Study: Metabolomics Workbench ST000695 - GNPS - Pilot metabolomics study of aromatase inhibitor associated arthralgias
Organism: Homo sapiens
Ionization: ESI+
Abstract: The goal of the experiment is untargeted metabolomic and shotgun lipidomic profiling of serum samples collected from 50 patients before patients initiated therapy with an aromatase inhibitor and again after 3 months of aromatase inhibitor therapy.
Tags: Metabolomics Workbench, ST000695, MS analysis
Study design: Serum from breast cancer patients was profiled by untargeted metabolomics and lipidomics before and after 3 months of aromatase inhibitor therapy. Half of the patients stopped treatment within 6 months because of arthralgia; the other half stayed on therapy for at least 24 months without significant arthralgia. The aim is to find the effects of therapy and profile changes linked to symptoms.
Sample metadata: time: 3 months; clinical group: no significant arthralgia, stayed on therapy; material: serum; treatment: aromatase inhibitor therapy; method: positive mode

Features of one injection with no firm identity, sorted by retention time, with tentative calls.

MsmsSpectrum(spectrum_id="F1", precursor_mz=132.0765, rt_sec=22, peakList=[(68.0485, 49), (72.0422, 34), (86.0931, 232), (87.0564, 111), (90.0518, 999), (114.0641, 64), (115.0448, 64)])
Neutral losses: CH3NO to 87.0564. By mass alone: 87.0564 C3H7N2O+.

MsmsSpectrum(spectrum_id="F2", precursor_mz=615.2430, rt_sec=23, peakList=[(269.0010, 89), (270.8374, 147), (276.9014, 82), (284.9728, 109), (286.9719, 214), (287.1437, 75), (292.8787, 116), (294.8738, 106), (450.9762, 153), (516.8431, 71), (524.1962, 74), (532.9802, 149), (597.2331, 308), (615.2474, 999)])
Ion formula C33H35N4O8+; adduct and structure open. A better scan would help confirm this.

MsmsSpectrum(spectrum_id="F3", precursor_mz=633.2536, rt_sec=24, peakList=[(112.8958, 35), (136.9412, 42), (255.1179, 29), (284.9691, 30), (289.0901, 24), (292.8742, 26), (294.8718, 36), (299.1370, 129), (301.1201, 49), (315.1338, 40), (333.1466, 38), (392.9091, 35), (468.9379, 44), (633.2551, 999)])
Ion formula C33H37N4O9+; adduct and structure open. A better scan would help confirm this.

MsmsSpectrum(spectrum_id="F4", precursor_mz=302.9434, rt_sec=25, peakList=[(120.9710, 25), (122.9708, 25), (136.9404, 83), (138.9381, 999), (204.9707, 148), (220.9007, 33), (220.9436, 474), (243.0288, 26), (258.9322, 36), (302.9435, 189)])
Reads as inorganic or metal-containing ion.

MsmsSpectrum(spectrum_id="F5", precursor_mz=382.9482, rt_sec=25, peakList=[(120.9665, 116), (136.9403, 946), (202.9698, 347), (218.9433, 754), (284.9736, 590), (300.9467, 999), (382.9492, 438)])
Reads as inorganic or metal-containing ion.

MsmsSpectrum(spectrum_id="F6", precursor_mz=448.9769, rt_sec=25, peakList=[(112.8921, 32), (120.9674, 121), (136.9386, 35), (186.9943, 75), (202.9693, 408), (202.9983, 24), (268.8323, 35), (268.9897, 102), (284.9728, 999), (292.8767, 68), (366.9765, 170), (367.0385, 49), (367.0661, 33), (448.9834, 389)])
Reads as inorganic or metal-containing ion.

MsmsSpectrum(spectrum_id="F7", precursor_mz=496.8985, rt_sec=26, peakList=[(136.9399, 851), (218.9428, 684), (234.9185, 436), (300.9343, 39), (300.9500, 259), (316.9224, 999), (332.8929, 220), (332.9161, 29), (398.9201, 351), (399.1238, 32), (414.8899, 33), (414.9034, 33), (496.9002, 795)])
Reads as inorganic or metal-containing ion.

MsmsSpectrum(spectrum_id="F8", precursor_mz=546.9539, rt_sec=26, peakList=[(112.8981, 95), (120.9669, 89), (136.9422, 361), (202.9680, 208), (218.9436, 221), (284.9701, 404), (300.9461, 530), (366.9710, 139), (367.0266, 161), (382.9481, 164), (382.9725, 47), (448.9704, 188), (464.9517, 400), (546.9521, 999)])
Reads as inorganic or metal-containing ion.

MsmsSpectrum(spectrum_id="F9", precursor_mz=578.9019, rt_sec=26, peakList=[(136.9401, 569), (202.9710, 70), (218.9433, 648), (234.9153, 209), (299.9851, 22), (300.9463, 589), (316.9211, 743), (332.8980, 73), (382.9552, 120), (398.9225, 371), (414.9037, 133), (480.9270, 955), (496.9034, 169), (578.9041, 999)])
Reads as inorganic or metal-containing ion.

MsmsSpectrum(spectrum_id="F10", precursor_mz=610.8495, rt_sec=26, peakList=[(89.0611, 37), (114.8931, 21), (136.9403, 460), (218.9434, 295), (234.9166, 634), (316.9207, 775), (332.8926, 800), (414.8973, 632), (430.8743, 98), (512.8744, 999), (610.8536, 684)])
Reads as inorganic or metal-containing ion.

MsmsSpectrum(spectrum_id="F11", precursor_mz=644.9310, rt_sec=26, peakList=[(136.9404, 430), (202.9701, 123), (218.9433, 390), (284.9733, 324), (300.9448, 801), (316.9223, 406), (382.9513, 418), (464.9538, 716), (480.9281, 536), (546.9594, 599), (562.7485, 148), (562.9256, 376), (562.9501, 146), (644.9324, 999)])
Reads as inorganic or metal-containing ion.

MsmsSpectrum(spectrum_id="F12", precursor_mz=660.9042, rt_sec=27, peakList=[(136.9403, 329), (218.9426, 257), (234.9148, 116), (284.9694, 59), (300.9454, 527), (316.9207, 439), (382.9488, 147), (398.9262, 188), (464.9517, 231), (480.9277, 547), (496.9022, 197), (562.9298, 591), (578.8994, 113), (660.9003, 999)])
Reads as inorganic or metal-containing ion.

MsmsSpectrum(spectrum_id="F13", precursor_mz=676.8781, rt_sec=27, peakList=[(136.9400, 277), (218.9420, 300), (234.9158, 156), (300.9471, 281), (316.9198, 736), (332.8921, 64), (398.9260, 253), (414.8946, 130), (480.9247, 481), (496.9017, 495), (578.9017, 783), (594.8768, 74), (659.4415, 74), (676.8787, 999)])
Reads as inorganic or metal-containing ion.

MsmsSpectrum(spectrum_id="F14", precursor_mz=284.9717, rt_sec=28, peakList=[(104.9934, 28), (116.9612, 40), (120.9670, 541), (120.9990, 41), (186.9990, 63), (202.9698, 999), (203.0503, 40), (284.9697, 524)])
Reads as inorganic or metal-containing ion.

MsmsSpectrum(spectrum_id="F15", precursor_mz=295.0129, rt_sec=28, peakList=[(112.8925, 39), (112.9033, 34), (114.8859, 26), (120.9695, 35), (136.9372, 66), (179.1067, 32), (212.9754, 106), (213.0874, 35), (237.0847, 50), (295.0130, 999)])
Reads as inorganic or metal-containing ion. A better scan would help confirm this.

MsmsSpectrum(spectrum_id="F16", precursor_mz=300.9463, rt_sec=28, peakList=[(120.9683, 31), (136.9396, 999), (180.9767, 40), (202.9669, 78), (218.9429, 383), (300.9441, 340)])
Reads as inorganic or metal-containing ion.

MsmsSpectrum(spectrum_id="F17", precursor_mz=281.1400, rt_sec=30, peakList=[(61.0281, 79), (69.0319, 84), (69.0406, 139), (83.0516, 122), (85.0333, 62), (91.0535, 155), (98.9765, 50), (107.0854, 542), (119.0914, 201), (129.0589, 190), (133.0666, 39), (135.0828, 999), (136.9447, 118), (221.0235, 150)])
Neutral losses: C6H10O4 to 135.0828. By mass alone: 107.0854 C8H11+, 61.0281 C2H5O2+.

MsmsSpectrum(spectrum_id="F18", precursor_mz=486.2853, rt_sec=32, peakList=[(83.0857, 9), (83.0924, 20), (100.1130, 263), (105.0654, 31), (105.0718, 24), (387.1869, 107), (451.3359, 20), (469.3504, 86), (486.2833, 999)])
By mass alone: 105.0654 C3H9N2O2+, 100.1130 C6H14N+.

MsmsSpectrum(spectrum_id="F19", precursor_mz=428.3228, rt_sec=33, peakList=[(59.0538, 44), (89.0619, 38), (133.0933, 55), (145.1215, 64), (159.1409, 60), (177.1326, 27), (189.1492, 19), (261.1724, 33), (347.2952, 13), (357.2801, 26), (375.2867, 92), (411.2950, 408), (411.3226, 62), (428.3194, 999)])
Unknown.

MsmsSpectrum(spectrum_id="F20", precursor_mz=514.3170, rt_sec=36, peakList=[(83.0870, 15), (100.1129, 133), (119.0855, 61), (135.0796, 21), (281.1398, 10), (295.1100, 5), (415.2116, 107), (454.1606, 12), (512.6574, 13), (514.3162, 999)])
By mass alone: 119.0855 C9H11+, 100.1129 C6H14N+. Tentative formulas, best first: C30H44NO6+ (score 0.28, explains 74%).

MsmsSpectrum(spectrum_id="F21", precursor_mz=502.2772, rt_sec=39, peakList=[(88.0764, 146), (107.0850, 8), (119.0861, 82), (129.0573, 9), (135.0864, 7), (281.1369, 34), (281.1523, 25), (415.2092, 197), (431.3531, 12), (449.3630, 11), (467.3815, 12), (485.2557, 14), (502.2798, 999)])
By mass alone: 119.0861 C9H11+, 88.0764 C4H10NO+. Tentative formulas, best first: C26H41NNaO7+ (score 0.30, explains 81%).

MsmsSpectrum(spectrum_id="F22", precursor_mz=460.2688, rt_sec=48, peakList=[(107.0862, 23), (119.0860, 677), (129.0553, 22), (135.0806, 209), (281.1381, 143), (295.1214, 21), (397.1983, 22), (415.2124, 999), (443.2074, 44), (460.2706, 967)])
Best ion formula, uncertain: C26H38NO6+.
Peak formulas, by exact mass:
- 119.0860: C9H11+
- 135.0806: C9H11O+
- 281.1381: C15H21O5+
- 415.2124: C24H31O6+ loss of C2H7N
- 460.2706: precursor

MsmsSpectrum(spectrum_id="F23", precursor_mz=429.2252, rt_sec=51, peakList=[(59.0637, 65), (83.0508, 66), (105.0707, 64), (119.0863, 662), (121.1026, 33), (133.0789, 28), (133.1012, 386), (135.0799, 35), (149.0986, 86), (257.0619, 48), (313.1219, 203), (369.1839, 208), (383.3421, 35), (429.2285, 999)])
Ion C25H33O6+, likely [M+H]+ of C25H32O6; structure open.
Possible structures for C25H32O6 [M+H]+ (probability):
- Cc1ccc(C2OC3COC(c4ccc(C(C)C)cc4)OC3C(C(O)CO)O2)cc1C, p=0.12
- Cc1ccc(C2OCC3OC(c4ccc(C(C)C)cc4)OC(C(O)CO)C3O2)cc1C, p=0.06
- something else, p=0.82
Peak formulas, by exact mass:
- 105.0707: C8H9+
- 119.0863: C9H11+
- 121.1026: C9H13+
- 133.1012: C10H13+
- 135.0799: C9H11O+
- 313.1219: C22H17O2+
- 429.2285: precursor

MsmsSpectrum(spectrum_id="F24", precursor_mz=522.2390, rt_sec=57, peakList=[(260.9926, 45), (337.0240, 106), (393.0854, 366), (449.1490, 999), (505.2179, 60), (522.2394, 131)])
Tentative formulas, best first: C23H40NO10S+ (score 0.09, explains 90%).

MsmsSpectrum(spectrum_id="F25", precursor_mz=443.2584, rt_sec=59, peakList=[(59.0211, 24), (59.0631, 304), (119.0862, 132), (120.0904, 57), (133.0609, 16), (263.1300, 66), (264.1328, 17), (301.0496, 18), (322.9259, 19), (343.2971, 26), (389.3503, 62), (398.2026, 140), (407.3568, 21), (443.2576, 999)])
Neutral losses: C2H7N to 398.2026. By mass alone: 119.0862 C9H11+.

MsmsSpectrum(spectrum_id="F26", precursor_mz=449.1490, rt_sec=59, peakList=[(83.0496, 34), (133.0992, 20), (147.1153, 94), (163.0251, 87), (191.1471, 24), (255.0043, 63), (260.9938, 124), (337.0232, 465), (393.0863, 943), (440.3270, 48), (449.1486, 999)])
Best ion formula, uncertain: C19H31O8P2+.
Possible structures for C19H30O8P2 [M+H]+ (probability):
- CC(C)(C)c1ccc(OP2(=O)OCC3(COP(=O)(O)OC3)CO2)c(C(C)(C)C)c1, p=0.51
- something else, p=0.49
Peak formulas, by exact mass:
- 260.9938: C5H11O8P2+
- 337.0232: C11H15O8P2+
- 393.0863: C15H23O8P2+ loss of C4H8
- 449.1486: precursor

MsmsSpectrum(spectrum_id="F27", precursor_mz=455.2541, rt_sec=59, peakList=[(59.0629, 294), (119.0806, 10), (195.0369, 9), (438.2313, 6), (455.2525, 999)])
Ion formula C26H35N2O5+; adduct and structure open. This ion alone may not settle the call.

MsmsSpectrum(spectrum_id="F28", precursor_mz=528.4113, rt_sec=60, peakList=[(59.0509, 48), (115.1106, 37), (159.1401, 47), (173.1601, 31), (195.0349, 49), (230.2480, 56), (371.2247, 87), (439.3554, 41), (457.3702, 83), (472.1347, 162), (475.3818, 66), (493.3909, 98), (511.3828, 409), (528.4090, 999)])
Best ion formula, uncertain: C26H58NO9+. A better scan would help confirm this.

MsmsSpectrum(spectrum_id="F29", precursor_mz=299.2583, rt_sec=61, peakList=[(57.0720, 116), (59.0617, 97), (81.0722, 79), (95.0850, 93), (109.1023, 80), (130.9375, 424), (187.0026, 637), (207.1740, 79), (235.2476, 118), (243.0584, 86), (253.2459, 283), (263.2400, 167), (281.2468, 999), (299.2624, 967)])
By mass alone: 109.1023 C8H13+.
